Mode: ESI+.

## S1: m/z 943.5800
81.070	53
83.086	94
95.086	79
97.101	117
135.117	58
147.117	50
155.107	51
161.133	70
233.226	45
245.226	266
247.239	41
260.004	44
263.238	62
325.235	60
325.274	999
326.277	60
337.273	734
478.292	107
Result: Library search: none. No formula scored well. Low-mass fragments fit 161.133 C12H17+, 155.107 C9H15O2+, 135.117 C10H15+, 97.101 C7H13+, 95.086 C7H11+, 83.086 C6H11+, 81.070 C6H9+. Retention time: 4.7 min.

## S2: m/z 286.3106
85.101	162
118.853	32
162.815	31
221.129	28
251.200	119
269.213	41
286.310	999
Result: Tentative composition C18H40NO+. Retention time: 4.7 min.

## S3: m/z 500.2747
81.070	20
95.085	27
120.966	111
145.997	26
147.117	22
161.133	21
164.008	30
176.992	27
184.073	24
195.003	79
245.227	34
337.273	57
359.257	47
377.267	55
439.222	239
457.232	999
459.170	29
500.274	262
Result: A weak lead: LPE 18:2, C23H44NO7P, [M+Na]+. (p = 0.52). Retention time: 4.7 min.
Peaks: 500.274 = C23H44NNaO7P+ precursor; 457.232 = C21H39NaO7P+; 439.222 = C21H37NaO6P+; 377.267 = C21H38NaO4+; 359.257 = C21H36NaO3+; 195.003 = C3H9NaO6P+

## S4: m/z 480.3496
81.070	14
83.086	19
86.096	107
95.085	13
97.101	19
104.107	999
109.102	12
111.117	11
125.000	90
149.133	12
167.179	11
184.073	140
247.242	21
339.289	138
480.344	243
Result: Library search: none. No formula scored well. Low-mass fragments fit 104.107 C5H14NO+, 86.096 C5H12N+. Often a marker: 104.107 (choline); isomers are possible. Retention time: 4.8 min.

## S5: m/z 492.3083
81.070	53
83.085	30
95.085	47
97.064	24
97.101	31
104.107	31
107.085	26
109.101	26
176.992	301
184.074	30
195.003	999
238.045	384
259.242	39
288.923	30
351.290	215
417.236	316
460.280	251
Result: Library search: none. No formula scored well. Neutral losses: C2H8NO4P to 351.290. Low-mass fragments fit 81.070 C6H9+. Retention time: 4.9 min.

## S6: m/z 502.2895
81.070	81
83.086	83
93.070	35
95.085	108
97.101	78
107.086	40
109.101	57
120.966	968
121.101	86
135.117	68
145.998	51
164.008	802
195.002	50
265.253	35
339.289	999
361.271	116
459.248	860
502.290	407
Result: Likely formula C23H46NO7P ([M+Na]+, ion C23H46NNaO7P+). Class: Glycerophospholipids. (p = 1.00). Retention time: 4.9 min.
Peaks: 502.290 = C23H46NNaO7P+ precursor; 459.248 = C21H41NaO7P+; 361.271 = C21H38NaO3+; 339.289 = C21H39O3+; 195.002 = C3H9NaO6P+; 164.008 = C2H8NNaO4P+; 145.998 = C2H6NNaO3P+; 135.117 = C10H15+; 121.101 = C9H13+; 109.101 = C8H13+; 107.086 = C8H11+; 97.101 = C7H13+; 95.085 = C7H11+; 83.086 = C6H11+; 81.070 = C6H9+

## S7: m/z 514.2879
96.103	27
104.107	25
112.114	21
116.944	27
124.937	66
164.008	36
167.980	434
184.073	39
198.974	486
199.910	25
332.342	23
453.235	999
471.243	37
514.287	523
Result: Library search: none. Candidate ion formulas, none certain: C24H46NNaO7P+ (74% of fragment height). Retention time: 4.9 min.

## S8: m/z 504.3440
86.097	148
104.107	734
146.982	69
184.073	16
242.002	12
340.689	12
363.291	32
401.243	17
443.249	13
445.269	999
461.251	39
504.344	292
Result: A weak lead: LPC O-16:0, C24H52NO6P, [M+Na]+. (p = 0.64). Retention time: 5.0 min.
Peaks: 504.344 = C24H52NNaO6P+ precursor; 445.269 = C21H43NaO6P+; 146.982 = C2H5NaO4P+; 104.107 = C5H14NO+; 86.097 = C5H12N+

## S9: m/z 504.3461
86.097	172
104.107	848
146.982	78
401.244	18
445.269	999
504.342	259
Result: A weak lead: LPC O-16:0, C24H52NO6P, [M+Na]+. (p = 0.64). Retention time: 5.0 min.
Peaks: 504.342 = C24H52NNaO6P+ precursor; 445.269 = C21H43NaO6P+; 146.982 = C2H5NaO4P+; 104.107 = C5H14NO+; 86.097 = C5H12N+

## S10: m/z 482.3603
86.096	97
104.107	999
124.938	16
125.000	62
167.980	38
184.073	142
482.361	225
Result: Likely the lipid LPC O-16:0 (C24H52NO6P, [M+H]+). (p = 0.84). Retention time: 5.1 min.
Peaks: 482.361 = C24H53NO6P+ precursor; 184.073 = C5H15NO4P+; 125.000 = C2H6O4P+; 104.107 = C5H14NO+; 86.096 = C5H12N+

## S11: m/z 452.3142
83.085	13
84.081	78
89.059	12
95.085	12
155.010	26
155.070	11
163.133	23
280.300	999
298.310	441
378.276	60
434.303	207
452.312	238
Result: A weak lead: LPE O-17:1, C22H46NO6P, [M+H]+. (p = 0.64). Retention time: 5.1 min.
Peaks: 452.312 = C22H47NO6P+ precursor; 434.303 = C22H45NO5P+; 378.276 = C19H41NO4P+; 298.310 = C19H40NO+; 280.300 = C19H38N+; 84.081 = C5H10N+

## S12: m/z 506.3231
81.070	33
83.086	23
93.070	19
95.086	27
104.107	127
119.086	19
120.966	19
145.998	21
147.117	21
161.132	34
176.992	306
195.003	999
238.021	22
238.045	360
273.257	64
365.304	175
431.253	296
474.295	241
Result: Composition C25H49NO7P+; not identified further. This scan alone may not settle the call. Retention time: 5.1 min.

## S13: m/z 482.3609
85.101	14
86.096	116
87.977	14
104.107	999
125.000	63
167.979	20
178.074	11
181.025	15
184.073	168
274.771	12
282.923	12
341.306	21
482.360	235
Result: Likely the lipid LPC O-16:0 (C24H52NO6P, [M+H]+). (p = 0.84). Retention time: 5.1 min.
Peaks: 482.360 = C24H53NO6P+ precursor; 184.073 = C5H15NO4P+; 125.000 = C2H6O4P+; 104.107 = C5H14NO+; 86.096 = C5H12N+

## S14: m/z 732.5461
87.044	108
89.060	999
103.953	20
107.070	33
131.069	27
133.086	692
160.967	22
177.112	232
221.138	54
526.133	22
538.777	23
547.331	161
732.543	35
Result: [M+NH4]+ of C36H74O13; a weak lead is CCCCCCCCCCCCOCCOCCOCCOCCOCCOCCOCCOCCOCCOCCOCCOCCO or something close to it. Class: Organooxygen compounds. (p = 0.58). Retention time: 5.2 min.
Candidates for C36H74O13 [M+NH4]+, with the chance of each: CCCCCCCCCCCCOCCOCCOCCOCCOCCOCCOCCOCCOCCOCCOCCOCCO, p=0.58; CCCCCCCCCCCCC(O)COCCOCCOCCOCCOCCOCCOCCOCCOCCOCCOCCO, p=0.03; something else, p=0.39
Peaks: 732.543 = C36H78NO13+ precursor; 547.331 = C24H51O13+; 221.138 = C10H21O5+; 177.112 = C8H17O4+; 133.086 = C6H13O3+; 89.060 = C4H9O2+; 87.044 = C4H7O2+

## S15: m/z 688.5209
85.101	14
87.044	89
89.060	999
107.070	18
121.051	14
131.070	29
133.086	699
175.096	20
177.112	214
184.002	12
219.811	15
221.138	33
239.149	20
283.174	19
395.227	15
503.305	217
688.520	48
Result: Likely formula C34H70O12 ([M+NH4]+, ion C34H74NO12+). Class: Organooxygen compounds. (p = 0.89). Retention time: 5.2 min.
Candidates for C34H70O12 [M+NH4]+, with the chance of each: CCCCCCCCCCCCOCCOCCOCCOCCOCCOCCOCCOCCOCCOCCOCCO, p=0.36; CCCCCCCCCCC(C)OCCOCCOCCOCCOCCOCCOCCOCCOCCOCCOCCO (in silico), p=0.04; something else, p=0.60
Peaks: 688.520 = C34H74NO12+ precursor; 503.305 = C22H47O12+; 177.112 = C8H17O4+; 133.086 = C6H13O3+; 89.060 = C4H9O2+; 87.044 = C4H7O2+

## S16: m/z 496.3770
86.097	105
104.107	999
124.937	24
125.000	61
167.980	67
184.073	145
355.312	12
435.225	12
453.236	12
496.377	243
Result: Likely the lipid LPC O-17:0 (C25H54NO6P, [M+H]+). (p = 0.80). Retention time: 5.2 min.
Peaks: 496.377 = C25H55NO6P+ precursor; 184.073 = C5H15NO4P+; 125.000 = C2H6O4P+; 104.107 = C5H14NO+; 86.097 = C5H12N+

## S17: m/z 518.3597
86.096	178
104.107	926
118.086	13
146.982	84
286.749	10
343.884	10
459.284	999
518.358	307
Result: Likely the lipid LPC O-17:0 (C25H54NO6P, [M+Na]+). (p = 0.74). Retention time: 5.2 min.
Peaks: 518.358 = C25H54NNaO6P+ precursor; 459.284 = C22H45NaO6P+; 146.982 = C2H5NaO4P+; 104.107 = C5H14NO+; 86.096 = C5H12N+

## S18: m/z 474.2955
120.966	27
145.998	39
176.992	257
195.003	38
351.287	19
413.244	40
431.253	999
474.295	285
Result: A weak lead: LPE O-17:1, C22H46NO6P, [M+Na]+. (p = 0.88). Retention time: 5.2 min.
Peaks: 474.295 = C22H46NNaO6P+ precursor; 431.253 = C20H41NaO6P+; 413.244 = C20H39NaO5P+; 176.992 = C3H7NaO5P+

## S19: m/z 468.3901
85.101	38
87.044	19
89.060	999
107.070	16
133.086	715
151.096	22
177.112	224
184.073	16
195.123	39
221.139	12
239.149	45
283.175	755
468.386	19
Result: Likely formula C24H50O7 ([M+NH4]+, ion C24H54NO7+). Class: Organooxygen compounds. (p = 0.84). Retention time: 5.3 min.
Candidates for C24H50O7 [M+NH4]+, with the chance of each: Hexaethylene glycol monododecyl ether, CCCCCCCCCCCCOCCOCCOCCOCCOCCOCCO, p=0.38; CCCCCCCCCCC(C)OCCOCCOCCOCCOCCOCCO (in silico), p=0.05; something else, p=0.57
Peaks: 468.386 = C24H54NO7+ precursor; 283.175 = C12H27O7+; 239.149 = C10H23O6+

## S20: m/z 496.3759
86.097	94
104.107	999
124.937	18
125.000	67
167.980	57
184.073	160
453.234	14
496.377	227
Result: Likely the lipid LPC O-17:0 (C25H54NO6P, [M+H]+). (p = 0.80). Retention time: 5.3 min.
Peaks: 496.377 = C25H55NO6P+ precursor; 184.073 = C5H15NO4P+; 125.000 = C2H6O4P+; 104.107 = C5H14NO+; 86.097 = C5H12N+

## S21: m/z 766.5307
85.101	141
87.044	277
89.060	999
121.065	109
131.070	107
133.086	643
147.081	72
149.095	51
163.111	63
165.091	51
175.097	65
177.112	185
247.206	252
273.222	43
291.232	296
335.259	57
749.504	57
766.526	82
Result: [M+NH4]+ of C39H72O13; a weak lead is CCCCCCCCCc1ccc(OCCOCCOCCOCCOCCOCCOCCOCCOCCOCCOCCOCCO)cc1 or something close to it. (p = 0.52). Retention time: 5.3 min.
Candidates for C39H72O13 [M+NH4]+, with the chance of each: CCCCCCCCCc1ccc(OCCOCCOCCOCCOCCOCCOCCOCCOCCOCCOCCOCCO)cc1, p=0.33; CCCCCCC(C)(C)c1ccc(OCCOCCOCCOCCOCCOCCOCCOCCOCCOCCOCCOCCO)cc1, p=0.04; something else, p=0.63
Peaks: 766.526 = C39H76NO13+ precursor; 749.504 = C39H73O13+; 335.259 = C21H35O3+; 291.232 = C19H31O2+; 273.222 = C19H29O+; 247.206 = C17H27O+; 177.112 = C8H17O4+; 175.097 = C8H15O4+; 165.091 = C10H13O2+; 163.111 = C11H15O+; 149.095 = C10H13O+; 147.081 = C10H11O+; 133.086 = C6H13O3+; 131.070 = C6H11O3+; 121.065 = C8H9O+; 89.060 = C4H9O2+; 87.044 = C4H7O2+; 85.101 = C6H13+

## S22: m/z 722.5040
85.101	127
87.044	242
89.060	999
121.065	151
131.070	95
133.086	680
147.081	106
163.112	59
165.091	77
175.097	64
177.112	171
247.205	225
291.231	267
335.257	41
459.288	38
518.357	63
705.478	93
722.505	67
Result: [M+NH4]+ of C37H68O12; a weak lead is CCCCCCCCCc1ccc(OCCOCCOCCOCCOCCOCCOCCOCCOCCOCCOCCO)cc1 or something close to it. Class: Phenol ethers. (p = 0.52). Retention time: 5.3 min.
Candidates for C37H68O12 [M+NH4]+, with the chance of each: CCCCCCCCCc1ccc(OCCOCCOCCOCCOCCOCCOCCOCCOCCOCCOCCO)cc1, p=0.37; CCCCCCC(C)(C)c1ccc(OCCOCCOCCOCCOCCOCCOCCOCCOCCOCCOCCO)cc1, p=0.11; CCC(C)CCC(CC)c1ccc(OCCOCCOCCOCCOCCOCCOCCOCCOCCOCCOCCO)cc1, p=0.06; something else, p=0.46
Peaks: 722.505 = C37H72NO12+ precursor; 705.478 = C37H69O12+; 335.257 = C21H35O3+; 291.231 = C19H31O2+; 247.205 = C17H27O+; 177.112 = C8H17O4+; 175.097 = C8H15O4+; 165.091 = C10H13O2+; 163.112 = C11H15O+; 147.081 = C10H11O+; 133.086 = C6H13O3+; 131.070 = C6H11O3+; 121.065 = C8H9O+; 89.060 = C4H9O2+; 87.044 = C4H7O2+; 85.101 = C6H13+

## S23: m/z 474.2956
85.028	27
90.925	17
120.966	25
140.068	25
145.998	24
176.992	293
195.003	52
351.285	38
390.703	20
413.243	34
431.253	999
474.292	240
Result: A weak lead: LPE O-17:1, C22H46NO6P, [M+Na]+. (p = 0.88). Retention time: 5.4 min.
Peaks: 474.292 = C22H46NNaO6P+ precursor; 431.253 = C20H41NaO6P+; 195.003 = C3H9NaO6P+; 176.992 = C3H7NaO5P+

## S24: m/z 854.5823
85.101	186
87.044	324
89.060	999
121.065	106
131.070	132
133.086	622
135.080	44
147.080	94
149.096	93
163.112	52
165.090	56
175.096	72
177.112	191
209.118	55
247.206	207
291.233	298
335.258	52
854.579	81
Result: [M+NH4]+ of C43H80O15; a weak lead is CCCCCCCCCc1ccc(OCCOCCOCCOCCOCCOCCOCCOCCOCCOCCOCCOCCOCCOCCO)cc1 or something close to it. (p = 0.52). Retention time: 5.4 min.
Candidates for C43H80O15 [M+NH4]+, with the chance of each: CCCCCCCCCc1ccc(OCCOCCOCCOCCOCCOCCOCCOCCOCCOCCOCCOCCOCCOCCO)cc1, p=0.33; CCC(C)CCC(CC)c1ccc(OCCOCCOCCOCCOCCOCCOCCOCCOCCOCCOCCOCCOCCOCCO)cc1, p=0.06; CCCCCCC(C)(C)c1ccc(OCCOCCOCCOCCOCCOCCOCCOCCOCCOCCOCCOCCOCCOCCO)cc1, p=0.04; something else, p=0.57
Peaks: 854.579 = C43H84NO15+ precursor; 335.258 = C21H35O3+; 291.233 = C19H31O2+; 247.206 = C17H27O+; 209.118 = C12H17O3+; 177.112 = C8H17O4+; 175.096 = C8H15O4+; 165.090 = C10H13O2+; 163.112 = C11H15O+; 149.096 = C10H13O+; 147.080 = C10H11O+; 135.080 = C9H11O+; 133.086 = C6H13O3+; 131.070 = C6H11O3+; 121.065 = C8H9O+; 89.060 = C4H9O2+; 87.044 = C4H7O2+; 85.101 = C6H13+

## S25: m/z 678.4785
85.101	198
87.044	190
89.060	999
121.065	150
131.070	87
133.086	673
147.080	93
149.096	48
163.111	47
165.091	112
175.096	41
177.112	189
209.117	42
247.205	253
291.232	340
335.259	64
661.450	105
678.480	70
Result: [M+NH4]+ of C35H64O11; a weak lead is CCCCCCCCCc1ccc(OCCOCCOCCOCCOCCOCCOCCOCCOCCOCCO)cc1 or something close to it. Class: Phenol ethers. (p = 0.52). Retention time: 5.4 min.
Candidates for C35H64O11 [M+NH4]+, with the chance of each: CCCCCCCCCc1ccc(OCCOCCOCCOCCOCCOCCOCCOCCOCCOCCO)cc1, p=0.18; CCCCCCC(C)(C)c1ccc(OCCOCCOCCOCCOCCOCCOCCOCCOCCOCCO)cc1, p=0.14; CC(C)CC(C)CC(C)c1ccc(OCCOCCOCCOCCOCCOCCOCCOCCOCCOCCO)cc1, p=0.06; something else, p=0.62
Peaks: 678.480 = C35H68NO11+ precursor; 661.450 = C35H65O11+; 335.259 = C21H35O3+; 291.232 = C19H31O2+; 247.205 = C17H27O+; 209.117 = C12H17O3+; 177.112 = C8H17O4+; 175.096 = C8H15O4+; 165.091 = C10H13O2+; 163.111 = C11H15O+; 149.096 = C10H13O+; 147.080 = C10H11O+; 133.086 = C6H13O3+; 131.070 = C6H11O3+; 121.065 = C8H9O+; 89.060 = C4H9O2+; 87.044 = C4H7O2+; 85.101 = C6H13+

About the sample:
Sample origin: Tunicata
MS platform: 6545 Q-TOF LC/MS
Preparation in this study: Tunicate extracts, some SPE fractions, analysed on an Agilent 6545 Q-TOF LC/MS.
Method: Agilent 6545 Q-TOF LC/MS
Material: tunicate
Title: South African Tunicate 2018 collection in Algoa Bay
